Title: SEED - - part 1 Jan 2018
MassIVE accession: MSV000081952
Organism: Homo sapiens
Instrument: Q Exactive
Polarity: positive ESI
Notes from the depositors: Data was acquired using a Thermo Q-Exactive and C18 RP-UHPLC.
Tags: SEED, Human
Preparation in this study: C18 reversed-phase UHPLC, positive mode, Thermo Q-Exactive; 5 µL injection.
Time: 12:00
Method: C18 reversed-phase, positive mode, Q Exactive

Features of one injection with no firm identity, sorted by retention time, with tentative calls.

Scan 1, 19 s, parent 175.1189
70.0654, 100 = C4H8N+ loss of C2H7N3O2 / 116.0706, 54 = C5H10NO2+ loss of CH5N3 / 175.1192, 44 = precursor / 112.0757, 40 / 159.0765, 39 / 60.0560, 36 / 113.0709, 28 = C5H9N2O+ loss of CH6N2O / 130.0975, 14 = C5H12N3O+ loss of CH3NO / 114.0549, 13 = C5H8NO2+ loss of CH7N3 / 158.0928, 11 = C6H12N3O2+ loss of NH3
ID: Likely Arginine, NC(N)=NCCCC(N)C(=O)O (C6H14N4O2, [M+H]+). Likely class: Carboxylic acids and derivatives. (p = 0.89).
Chance of each structure for C6H14N4O2 [M+H]+: Arginine, NC(N)=NCCCC(N)C(=O)O: 89% | something else: 11%

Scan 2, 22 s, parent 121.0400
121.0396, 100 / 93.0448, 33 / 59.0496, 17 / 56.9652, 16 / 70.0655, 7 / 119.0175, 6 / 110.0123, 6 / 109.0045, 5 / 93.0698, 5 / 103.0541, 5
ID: Composition C6H5N2O+; not identified further. A better scan would help confirm this.

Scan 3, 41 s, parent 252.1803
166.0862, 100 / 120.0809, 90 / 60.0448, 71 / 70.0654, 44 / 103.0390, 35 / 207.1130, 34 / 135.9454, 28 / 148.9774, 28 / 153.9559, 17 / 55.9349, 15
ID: Small ions: 60.0448 C2H6NO+.

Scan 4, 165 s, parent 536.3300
87.0440, 100 = C4H7O2+ / 89.0597, 37 = C4H9O2+ / 70.0654, 27 / 133.0860, 27 = C6H13O3+ / 113.0593, 12 = C6H9O2+ / 91.9277, 8 / 137.0168, 8 / 65.9926, 8 / 86.0964, 8 / 214.1711, 7
ID: Tentative composition C22H50NO13+. (p = 0.57)

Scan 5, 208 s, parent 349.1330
349.1313, 100 = precursor / 178.0859, 84 = C10H12NO2+ loss of C6H9N3OS / 204.0433, 62 = C6H10N3O3S+ loss of C10H11N / 124.0870, 52 = C6H10N3+ / 106.0650, 46 = C7H8N+ / 162.0910, 36 = C10H12NO+ loss of C6H9N3O2S / 226.0534, 16 = C10H12NO3S+ loss of C6H9N3 / 164.1072, 12 = C10H14NO+ loss of C6H7N3O2S / 120.0808, 11 = C8H10N+ / 108.0444, 10 = C6H6NO+
ID: [M+H]+ of C16H20N4O3S; a weak lead is Cc1cc(C)nc(NS(=O)(=O)c2ccc(NC(=O)C(C)C)cc2)n1 or something close to it. Likely class: Benzene and substituted derivatives. (p = 0.51)

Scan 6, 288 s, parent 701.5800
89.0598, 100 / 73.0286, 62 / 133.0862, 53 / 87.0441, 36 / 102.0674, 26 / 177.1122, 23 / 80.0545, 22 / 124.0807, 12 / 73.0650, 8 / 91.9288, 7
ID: Small ions: 133.0862 C6H13O3+, 89.0598 C4H9O2+, 87.0441 C4H7O2+, 73.0650 C4H9O+, 73.0286 C3H5O2+. Possible markers: 133.0862 (polyethylene glycol unit), 89.0598 (polyethylene glycol unit).

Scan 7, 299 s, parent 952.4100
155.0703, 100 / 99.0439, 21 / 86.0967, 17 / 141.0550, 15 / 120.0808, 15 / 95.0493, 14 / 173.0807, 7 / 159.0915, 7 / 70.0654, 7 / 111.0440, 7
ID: Small ions: 159.0915 C10H11N2+, 155.0703 C8H11O3+, 141.0550 C7H9O3+, 120.0808 C8H10N+, 111.0440 C6H7O2+, 99.0439 C5H7O2+, 95.0493 C6H7O+, 86.0967 C5H12N+, 70.0654 C4H8N+. Possible markers: 86.0967 (leucine or isoleucine immonium).

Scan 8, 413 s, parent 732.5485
89.0598, 100 = C4H9O2+ / 133.0858, 49 = C6H13O3+ / 87.0440, 30 = C4H7O2+ / 57.0703, 27 = C4H9+ / 71.0858, 15 = C5H11+ / 177.1122, 12 = C8H17O4+ / 85.1013, 9 = C6H13+ / 73.0651, 9 = C4H9O+ / 459.1599, 8 / 117.0906, 7 = C6H13O2+
ID: [M+NH4]+ of C36H74O13; a weak lead is CCCCCCCCCCCCOCCOCCOCCOCCOCCOCCOCCOCCOCCOCCOCCOCCO or something close to it. Likely class: Organooxygen compounds. (p = 0.55).
Chance of each structure for C36H74O13 [M+NH4]+: CCCCCCCCCCCCOCCOCCOCCOCCOCCOCCOCCOCCOCCOCCOCCOCCO: 55% | something else: 45%
